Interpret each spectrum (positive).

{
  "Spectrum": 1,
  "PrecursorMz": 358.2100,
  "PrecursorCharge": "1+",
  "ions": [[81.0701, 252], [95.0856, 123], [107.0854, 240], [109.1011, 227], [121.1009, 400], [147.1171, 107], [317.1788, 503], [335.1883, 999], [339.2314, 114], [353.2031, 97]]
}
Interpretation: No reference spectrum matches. No formula scored well. Small ions: 147.1171 C11H15+, 121.1009 C9H13+, 109.1011 C8H13+, 107.0854 C8H11+, 95.0856 C7H11+, 81.0701 C6H9+. Elutes at 381 s.

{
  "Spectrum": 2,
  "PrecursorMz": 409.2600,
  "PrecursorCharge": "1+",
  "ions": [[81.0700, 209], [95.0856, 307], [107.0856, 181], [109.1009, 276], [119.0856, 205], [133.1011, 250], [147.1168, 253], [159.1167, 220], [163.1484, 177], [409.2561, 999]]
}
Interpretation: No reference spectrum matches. Candidate ion formulas, none certain: C23H37O6+, score 0.34. Small ions: 163.1484 C12H19+, 159.1167 C12H15+, 147.1168 C11H15+, 133.1011 C10H13+, 119.0856 C9H11+, 109.1009 C8H13+, 107.0856 C8H11+, 95.0856 C7H11+, 81.0700 C6H9+. Elutes at 316 s.

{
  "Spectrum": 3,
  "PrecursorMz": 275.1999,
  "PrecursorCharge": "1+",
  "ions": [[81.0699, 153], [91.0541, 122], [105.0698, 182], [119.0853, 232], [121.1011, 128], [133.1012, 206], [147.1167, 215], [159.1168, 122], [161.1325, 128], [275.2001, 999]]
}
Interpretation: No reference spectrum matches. No formula scored well. Small ions: 161.1325 C12H17+, 159.1168 C12H15+, 147.1167 C11H15+, 133.1012 C10H13+, 121.1011 C9H13+, 119.0853 C9H11+, 105.0698 C8H9+, 91.0541 C7H7+, 81.0699 C6H9+. Commonly read as 91.0541 (benzyl or tropylium), though other structures fit. Elutes at 314 s.

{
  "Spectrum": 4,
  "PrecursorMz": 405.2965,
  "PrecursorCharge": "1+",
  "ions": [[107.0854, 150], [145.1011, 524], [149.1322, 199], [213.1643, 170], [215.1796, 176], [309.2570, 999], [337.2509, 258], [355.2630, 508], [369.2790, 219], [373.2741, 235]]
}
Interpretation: [M+H]+ of C25H40O4; best candidate, uncertain: methyl (3alpha)-3-hydroxy-12-oxocholan-24-oate, COC(=O)CCC(C)C1CCC2C3CCC4CC(O)CCC4(C)C3CC(=O)C12C. (p = 0.53). Elutes at 383 s.
Peaks: 107.0854 C8H11+; 145.1011 C11H13+; 149.1322 C11H17+; 213.1643 C16H21+; 215.1796 C16H23+; 309.2570 C23H33+ (C2H8O4 lost); 337.2509 C24H33O+ (CH8O3 lost); 355.2630 C24H35O2+ (CH6O2 lost); 369.2790 C25H37O2+ (2 H2O lost); 373.2741 C24H37O3+ (CH4O lost)
Candidates for C25H40O4 [M+H]+, with the chance of each: 0.53 methyl (3alpha)-3-hydroxy-12-oxocholan-24-oate, COC(=O)CCC(C)C1CCC2C3CCC4CC(O)CCC4(C)C3CC(=O)C12C; 0.09 COC1CCC2(C)C(CCC3C2CC(=O)C2(C)C(C(C)CCC(=O)O)CCC32)C1; 0.08 COC(=O)CCC(C)C1CCC2C3CCC4CCCCC4(C)C3C(O)C(=O)C12C; 0.04 COC(=O)CCC(C)C1CCC2C3C(=O)CC4CC(O)CCC4(C)C3CCC12C; 0.26 none of these

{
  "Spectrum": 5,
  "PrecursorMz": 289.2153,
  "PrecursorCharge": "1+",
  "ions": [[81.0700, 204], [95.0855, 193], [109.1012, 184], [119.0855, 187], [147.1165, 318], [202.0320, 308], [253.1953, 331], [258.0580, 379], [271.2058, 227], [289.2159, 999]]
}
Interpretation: The ion is C19H29O2+. (p = 1.00). Elutes at 341 s.
Peaks: 81.0700 C6H9+; 95.0855 C7H11+; 109.1012 C8H13+; 119.0855 C9H11+; 147.1165 C11H15+; 253.1953 C19H25+ (2 H2O lost); 271.2058 C19H27O+ (H2O lost); 289.2159 C19H29O2+ precursor

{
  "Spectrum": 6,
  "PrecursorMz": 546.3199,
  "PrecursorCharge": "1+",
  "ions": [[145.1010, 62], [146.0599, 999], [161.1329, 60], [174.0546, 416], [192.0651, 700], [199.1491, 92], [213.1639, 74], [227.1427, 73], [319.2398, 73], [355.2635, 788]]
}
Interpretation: Tentative composition C34H44NO5+. This ion alone may not settle the call. (p = 0.81). Elutes at 355 s.
Peaks: 145.1010 C11H13+; 146.0599 C9H8NO+; 161.1329 C12H17+; 174.0546 C10H8NO2+; 192.0651 C10H10NO3+; 213.1639 C16H21+; 227.1427 C16H19O+; 355.2635 C24H35O2+

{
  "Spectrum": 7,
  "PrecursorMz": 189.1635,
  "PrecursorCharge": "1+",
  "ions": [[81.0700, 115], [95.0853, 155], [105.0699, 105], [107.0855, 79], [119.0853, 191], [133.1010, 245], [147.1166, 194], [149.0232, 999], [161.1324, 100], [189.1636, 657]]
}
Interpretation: The ion is C14H21+. (p = 1.00). Elutes at 403 s.
Peaks: 81.0700 C6H9+; 95.0853 C7H11+ (C7H10 lost); 105.0699 C8H9+ (C6H12 lost); 107.0855 C8H11+ (C6H10 lost); 119.0853 C9H11+ (C5H10 lost); 133.1010 C10H13+ (C4H8 lost); 147.1166 C11H15+ (C3H6 lost); 161.1324 C12H17+ (C2H4 lost); 189.1636 C14H21+ precursor
Candidates for C14H22O [M+H-H2O]+, with the chance of each: 0.09 C=C(C)C1CCC2(C)CCC(O)C=C2C1; 0.03 CC1(O)CCC2C=CCC3C(C21)C3(C)C (in silico); 0.03 CC1=CC2(C=CC(C)O2)C(C(C)C)CC1; 0.85 none of these

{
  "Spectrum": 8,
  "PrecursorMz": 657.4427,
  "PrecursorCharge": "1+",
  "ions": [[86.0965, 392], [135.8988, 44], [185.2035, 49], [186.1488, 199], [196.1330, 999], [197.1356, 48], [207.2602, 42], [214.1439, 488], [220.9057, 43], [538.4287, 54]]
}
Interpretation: [M+NH4]+ of C33H57N3O9, probably Enniatin B, CC(C)C1OC(=O)C(C(C)C)N(C)C(=O)C(C(C)C)OC(=O)C(C(C)C)N(C)C(=O)C(C(C)C)OC(=O)C(C(C)C)N(C)C1=O. (p = 0.90). Elutes at 434 s.
Peaks: 86.0965 C5H12N+; 186.1488 C10H20NO2+; 196.1330 C11H18NO2+; 214.1439 C11H20NO3+
Candidates for C33H57N3O9 [M+NH4]+, with the chance of each: 0.90 Enniatin B, CC(C)C1OC(=O)C(C(C)C)N(C)C(=O)C(C(C)C)OC(=O)C(C(C)C)N(C)C(=O)C(C(C)C)OC(=O)C(C(C)C)N(C)C1=O; 0.10 none of these

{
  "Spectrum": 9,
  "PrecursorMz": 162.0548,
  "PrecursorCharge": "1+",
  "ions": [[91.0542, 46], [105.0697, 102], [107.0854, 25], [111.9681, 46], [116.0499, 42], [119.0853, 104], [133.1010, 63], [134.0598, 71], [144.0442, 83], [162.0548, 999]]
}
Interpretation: Likely formula C9H7NO2 ([M+H]+, ion C9H8NO2+). Elutes at 378 s.

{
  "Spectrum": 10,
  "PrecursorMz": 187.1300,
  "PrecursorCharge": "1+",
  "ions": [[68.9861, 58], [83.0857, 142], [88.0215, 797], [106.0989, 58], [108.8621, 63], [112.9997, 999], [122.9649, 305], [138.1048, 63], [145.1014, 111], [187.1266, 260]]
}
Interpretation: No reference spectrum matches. No formula scored well. Elutes at 467 s.

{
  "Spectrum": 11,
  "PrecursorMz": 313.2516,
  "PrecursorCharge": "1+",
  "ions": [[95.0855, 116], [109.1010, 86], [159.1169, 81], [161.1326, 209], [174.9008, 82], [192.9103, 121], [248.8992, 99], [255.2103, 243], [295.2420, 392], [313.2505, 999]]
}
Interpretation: The ion is C22H33O+. A better scan would help confirm this. (p = 0.95). Elutes at 439 s.
Peaks: 95.0855 C7H11+; 109.1010 C8H13+; 159.1169 C12H15+; 161.1326 C12H17+; 255.2103 C19H27+ (C3H6O lost); 295.2420 C22H31+ (H2O lost); 313.2505 C22H33O+ precursor

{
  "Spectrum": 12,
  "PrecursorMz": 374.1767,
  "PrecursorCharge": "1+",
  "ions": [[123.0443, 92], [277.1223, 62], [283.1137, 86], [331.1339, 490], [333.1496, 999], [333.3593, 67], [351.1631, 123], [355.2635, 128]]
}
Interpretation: Reads as metal adduct ion. (p = 0.58). Elutes at 382 s.

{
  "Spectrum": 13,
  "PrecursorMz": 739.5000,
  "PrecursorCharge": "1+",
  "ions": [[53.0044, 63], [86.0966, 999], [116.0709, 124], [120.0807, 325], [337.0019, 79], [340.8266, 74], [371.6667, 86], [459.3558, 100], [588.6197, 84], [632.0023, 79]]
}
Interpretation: Likely formula C42H66N4O7 ([M+H]+, ion C42H67N4O7+). (p = 0.88). Elutes at 458 s.
Peaks: 86.0966 C5H12N+; 116.0709 C5H10NO2+; 120.0807 C8H10N+
Candidates for C42H66N4O7 [M+H]+, with the chance of each: 0.18 CCCCCC=CCC=CCCCCCCCC(=O)NC(C(=O)NC(C(=O)NC(Cc1ccccc1)C(=O)N1CCCC1C(=O)O)C(C)CC)C(C)O (in silico); 0.82 none of these

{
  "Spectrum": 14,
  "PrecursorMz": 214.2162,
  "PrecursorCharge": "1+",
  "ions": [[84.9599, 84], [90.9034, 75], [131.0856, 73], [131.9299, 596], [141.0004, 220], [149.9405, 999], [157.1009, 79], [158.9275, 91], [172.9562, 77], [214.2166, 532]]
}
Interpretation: Reads as inorganic or metal-containing ion. (p = 0.80). Elutes at 377 s.

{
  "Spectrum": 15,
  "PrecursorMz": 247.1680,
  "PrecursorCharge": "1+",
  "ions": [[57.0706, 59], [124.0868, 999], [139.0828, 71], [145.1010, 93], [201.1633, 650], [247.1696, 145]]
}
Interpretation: Tentative composition C16H23O2+. Elutes at 463 s.

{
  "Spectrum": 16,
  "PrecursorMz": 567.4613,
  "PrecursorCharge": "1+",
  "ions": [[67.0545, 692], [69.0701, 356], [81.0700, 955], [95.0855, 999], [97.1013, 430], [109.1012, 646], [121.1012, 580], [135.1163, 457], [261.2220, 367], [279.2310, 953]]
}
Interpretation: Tentative composition C34H63O6+. (p = 0.53). Elutes at 431 s.
Peaks: 67.0545 C5H7+; 69.0701 C5H9+; 81.0700 C6H9+; 95.0855 C7H11+; 97.1013 C7H13+; 109.1012 C8H13+; 121.1012 C9H13+; 135.1163 C10H15+; 261.2220 C18H29O+; 279.2310 C18H31O2+

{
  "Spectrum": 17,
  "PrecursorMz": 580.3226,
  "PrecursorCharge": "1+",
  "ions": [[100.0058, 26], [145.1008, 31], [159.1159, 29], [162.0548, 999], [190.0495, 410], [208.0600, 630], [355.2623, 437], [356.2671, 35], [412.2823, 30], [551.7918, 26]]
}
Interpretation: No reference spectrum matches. Candidate ion formulas, none certain: C29H46N3O9+, score 0.12; C32H47NNaO7+, score 0.10. Elutes at 336 s.

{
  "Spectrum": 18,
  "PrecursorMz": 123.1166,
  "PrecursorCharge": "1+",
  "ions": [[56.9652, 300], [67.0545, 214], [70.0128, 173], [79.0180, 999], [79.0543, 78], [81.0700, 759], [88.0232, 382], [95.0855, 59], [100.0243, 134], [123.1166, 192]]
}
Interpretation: Tentative composition C9H15+. Some main peaks are unassigned, so the spectrum may be mixed. Elutes at 321 s.

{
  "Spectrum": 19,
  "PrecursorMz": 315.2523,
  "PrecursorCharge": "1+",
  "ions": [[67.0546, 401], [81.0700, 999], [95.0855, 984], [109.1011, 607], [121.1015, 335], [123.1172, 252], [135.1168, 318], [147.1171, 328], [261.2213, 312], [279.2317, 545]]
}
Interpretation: A weak lead: FA 18:1;O2, C18H34O4, [M+H]+. (p = 0.53). Elutes at 321 s.
Peaks: 67.0546 C5H7+; 81.0700 C6H9+; 95.0855 C7H11+; 109.1011 C8H13+; 121.1015 C9H13+; 123.1172 C9H15+; 135.1168 C10H15+; 147.1171 C11H15+; 261.2213 C18H29O+ (3 H2O lost); 279.2317 C18H31O2+ (2 H2O lost)

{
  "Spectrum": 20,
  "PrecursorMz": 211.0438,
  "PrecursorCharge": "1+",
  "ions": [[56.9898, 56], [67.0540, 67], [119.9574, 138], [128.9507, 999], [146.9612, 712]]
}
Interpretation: Reads as inorganic or metal-containing ion. (p = 0.80). Elutes at 454 s.

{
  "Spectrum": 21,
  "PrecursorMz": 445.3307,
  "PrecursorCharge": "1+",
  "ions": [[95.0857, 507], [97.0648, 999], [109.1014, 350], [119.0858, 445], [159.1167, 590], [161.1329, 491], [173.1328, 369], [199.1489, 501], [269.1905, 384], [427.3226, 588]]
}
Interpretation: Likely formula C28H44O4 ([M+H]+, ion C28H45O4+). (p = 0.72). Elutes at 293 s.
Peaks: 95.0857 C7H11+; 97.0648 C6H9O+; 109.1014 C8H13+; 119.0858 C9H11+; 159.1167 C12H15+; 161.1329 C12H17+; 173.1328 C13H17+; 199.1489 C15H19+; 269.1905 C19H25O+; 427.3226 C28H43O3+ (H2O lost)

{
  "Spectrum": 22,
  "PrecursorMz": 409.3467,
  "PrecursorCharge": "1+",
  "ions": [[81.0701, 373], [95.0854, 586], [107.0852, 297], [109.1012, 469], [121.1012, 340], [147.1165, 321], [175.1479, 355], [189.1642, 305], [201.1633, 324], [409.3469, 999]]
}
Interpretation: The ion is C29H45O+. A better scan would help confirm this. (p = 0.96). Elutes at 400 s.
Peaks: 81.0701 C6H9+; 95.0854 C7H11+; 107.0852 C8H11+; 109.1012 C8H13+; 121.1012 C9H13+; 147.1165 C11H15+; 175.1479 C13H19+; 189.1642 C14H21+; 201.1633 C15H21+; 409.3469 C29H45O+ precursor

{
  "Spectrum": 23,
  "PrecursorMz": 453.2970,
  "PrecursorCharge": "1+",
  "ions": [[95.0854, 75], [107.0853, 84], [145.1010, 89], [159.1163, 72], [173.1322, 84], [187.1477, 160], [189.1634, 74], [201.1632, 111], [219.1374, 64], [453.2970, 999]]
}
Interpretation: Likely formula C27H42O4 ([M+Na]+, ion C27H42NaO4+). This ion alone may not settle the call. (p = 0.72). Elutes at 391 s.
Peaks: 95.0854 C7H11+; 107.0853 C8H11+; 145.1010 C11H13+; 159.1163 C12H15+; 173.1322 C13H17+; 187.1477 C14H19+; 189.1634 C14H21+; 201.1632 C15H21+; 219.1374 C14H19O2+; 453.2970 C27H42NaO4+ precursor

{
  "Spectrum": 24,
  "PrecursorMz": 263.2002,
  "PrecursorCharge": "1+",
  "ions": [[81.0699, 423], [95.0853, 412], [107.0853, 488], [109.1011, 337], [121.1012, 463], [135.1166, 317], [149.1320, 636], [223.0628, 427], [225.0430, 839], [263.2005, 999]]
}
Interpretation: The ion is C17H27O2+. (p = 0.98). Elutes at 406 s.
Peaks: 81.0699 C6H9+; 95.0853 C7H11+; 107.0853 C8H11+; 109.1011 C8H13+; 121.1012 C9H13+; 135.1166 C10H15+; 149.1320 C11H17+; 263.2005 C17H27O2+ precursor

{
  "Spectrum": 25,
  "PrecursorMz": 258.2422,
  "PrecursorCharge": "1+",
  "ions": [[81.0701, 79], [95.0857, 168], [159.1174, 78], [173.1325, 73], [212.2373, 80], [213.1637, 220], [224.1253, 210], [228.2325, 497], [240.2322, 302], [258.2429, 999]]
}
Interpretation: Likely formula C15H31NO2 ([M+H]+, ion C15H32NO2+). (p = 0.76). Elutes at 314 s.
Peaks: 81.0701 C6H9+; 95.0857 C7H11+; 212.2373 C14H30N+ (CH2O2 lost); 228.2325 C14H30NO+ (CH2O lost); 240.2322 C15H30NO+ (H2O lost); 258.2429 C15H32NO2+ precursor

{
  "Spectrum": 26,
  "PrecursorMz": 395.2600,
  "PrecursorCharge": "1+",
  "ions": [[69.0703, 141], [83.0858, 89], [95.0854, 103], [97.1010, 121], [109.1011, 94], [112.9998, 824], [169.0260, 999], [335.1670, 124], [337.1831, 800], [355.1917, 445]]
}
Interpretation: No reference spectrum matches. No formula scored well. Small ions: 109.1011 C8H13+, 97.1010 C7H13+, 95.0854 C7H11+, 83.0858 C6H11+, 69.0703 C5H9+. Elutes at 418 s.

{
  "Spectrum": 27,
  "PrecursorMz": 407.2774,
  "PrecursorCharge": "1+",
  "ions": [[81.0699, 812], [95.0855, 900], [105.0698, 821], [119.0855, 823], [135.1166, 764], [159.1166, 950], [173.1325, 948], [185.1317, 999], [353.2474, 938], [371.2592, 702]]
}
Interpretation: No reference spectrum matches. No formula scored well. Losses from the precursor: 3 H2O to 353.2474. Small ions: 173.1325 C13H17+, 159.1166 C12H15+, 135.1166 C10H15+, 119.0855 C9H11+, 105.0698 C8H9+, 95.0855 C7H11+, 81.0699 C6H9+. Elutes at 297 s.

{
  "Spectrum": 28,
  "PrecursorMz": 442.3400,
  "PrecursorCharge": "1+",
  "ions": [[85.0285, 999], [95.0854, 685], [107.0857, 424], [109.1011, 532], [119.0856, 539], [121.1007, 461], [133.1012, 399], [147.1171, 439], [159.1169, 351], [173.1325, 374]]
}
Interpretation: Tentative composition C29H45O3+. What was isolated is the M+1 isotope of that ion. (p = 0.86). Elutes at 372 s.

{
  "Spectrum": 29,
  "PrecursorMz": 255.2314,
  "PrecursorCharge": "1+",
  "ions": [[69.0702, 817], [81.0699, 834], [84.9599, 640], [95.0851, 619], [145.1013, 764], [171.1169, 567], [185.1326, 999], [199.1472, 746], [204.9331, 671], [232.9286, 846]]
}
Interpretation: Likely formula C16H30O2 ([M+H]+, ion C16H31O2+). Elutes at 372 s.

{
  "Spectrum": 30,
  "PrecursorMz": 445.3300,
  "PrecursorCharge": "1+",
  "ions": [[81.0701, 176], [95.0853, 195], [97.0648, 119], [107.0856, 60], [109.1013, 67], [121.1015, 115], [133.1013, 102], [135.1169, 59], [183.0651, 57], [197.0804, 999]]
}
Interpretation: Tentative composition C28H45O4+. (p = 0.55). Elutes at 418 s.
Peaks: 81.0701 C6H9+; 95.0853 C7H11+; 97.0648 C6H9O+; 107.0856 C8H11+; 109.1013 C8H13+; 121.1015 C9H13+; 133.1013 C10H13+; 135.1169 C10H15+; 183.0651 C9H11O4+; 197.0804 C10H13O4+
Candidates for C28H44O4 [M+H]+, with the chance of each: 0.07 3beta,5alpha,9alpha-trihydroxyergosta-7,22-dien-6-one, CC(C)C(C)C=CC(C)C1CCC2C3=CC(=O)C4(O)CC(O)CCC4(C)C3(O)CCC21C; 0.04 CC(C)C(C)C=CC(C)C1CCC2C3=CC(O)C45CC(O)CCC4(C)C3(CCC21C)OO5; 0.89 none of these

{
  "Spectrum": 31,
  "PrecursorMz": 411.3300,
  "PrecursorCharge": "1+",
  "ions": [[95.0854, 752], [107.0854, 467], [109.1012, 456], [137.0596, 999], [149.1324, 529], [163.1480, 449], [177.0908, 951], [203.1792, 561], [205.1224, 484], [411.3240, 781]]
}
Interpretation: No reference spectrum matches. Candidate ion formulas, none certain: C25H47O2S+, score 0.10. Small ions: 163.1480 C12H19+, 149.1324 C11H17+, 109.1012 C8H13+, 107.0854 C8H11+, 95.0854 C7H11+. Elutes at 336 s.

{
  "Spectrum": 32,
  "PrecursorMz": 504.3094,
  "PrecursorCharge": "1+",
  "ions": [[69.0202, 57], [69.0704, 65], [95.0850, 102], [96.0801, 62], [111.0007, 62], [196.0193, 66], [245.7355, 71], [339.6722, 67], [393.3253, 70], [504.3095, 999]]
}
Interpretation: Likely formula C27H47NO4S ([M+Na]+, ion C27H47NNaO4S+). This ion alone may not settle the call. (p = 0.77). Elutes at 309 s.
Peaks: 69.0704 C5H9+; 95.0850 C7H11+; 96.0801 C6H10N+; 393.3253 C24H43NO3+•; 504.3095 C27H47NNaO4S+ precursor

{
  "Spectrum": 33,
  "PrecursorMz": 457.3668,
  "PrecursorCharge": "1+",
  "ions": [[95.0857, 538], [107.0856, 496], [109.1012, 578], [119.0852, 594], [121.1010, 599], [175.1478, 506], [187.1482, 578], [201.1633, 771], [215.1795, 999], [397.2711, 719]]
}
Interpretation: Likely formula C30H48O3 ([M+H]+, ion C30H49O3+). Class: Prenol lipids. (p = 0.75). Elutes at 399 s.
Peaks: 95.0857 C7H11+; 107.0856 C8H11+; 109.1012 C8H13+; 119.0852 C9H11+; 121.1010 C9H13+; 175.1478 C13H19+; 187.1482 C14H19+; 201.1633 C15H21+; 215.1795 C16H23+

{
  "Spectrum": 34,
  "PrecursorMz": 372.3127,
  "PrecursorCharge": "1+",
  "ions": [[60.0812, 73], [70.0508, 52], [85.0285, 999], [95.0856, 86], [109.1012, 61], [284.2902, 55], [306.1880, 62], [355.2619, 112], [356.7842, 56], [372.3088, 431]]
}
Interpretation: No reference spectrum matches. No formula scored well. Small ions: 109.1012 C8H13+, 95.0856 C7H11+, 85.0285 C4H5O2+, 60.0812 C3H10N+. Commonly read as 85.0285 (the acylcarnitine marker), though other structures fit. Elutes at 367 s.

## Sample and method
Sample origin: Mus musculus
Mass spectrometer: Q Exactive
Preparation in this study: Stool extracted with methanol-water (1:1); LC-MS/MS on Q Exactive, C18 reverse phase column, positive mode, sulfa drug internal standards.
Time: surgery
Latitude and longitude as deposited: 42.06 N, 87.67 W
Strain: C57BL/6N
Extract: methanol-water (1:1)
Method: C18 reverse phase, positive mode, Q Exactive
Treatment: MV
Sleep: sleep deprivation
Material: stool
Project: ONR Primary - Stool
Tags: sleep, GNPS, ONR, Stool, Metabolomics
Accession: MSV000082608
